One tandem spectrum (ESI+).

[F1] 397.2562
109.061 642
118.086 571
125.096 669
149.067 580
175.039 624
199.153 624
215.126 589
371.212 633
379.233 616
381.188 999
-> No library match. No confident formula. Fragments with one fitting formula: 118.086 C5H12NO2+. Retention 313 s.

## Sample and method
Sample origin: Homo sapiens
Instrument: maXis
Run details: material: skin swab, Face; time: week 8; treatment: personal products resumed; method: C18 positive ESI, maXis Q-TOF; clinical group: healthy
Dataset: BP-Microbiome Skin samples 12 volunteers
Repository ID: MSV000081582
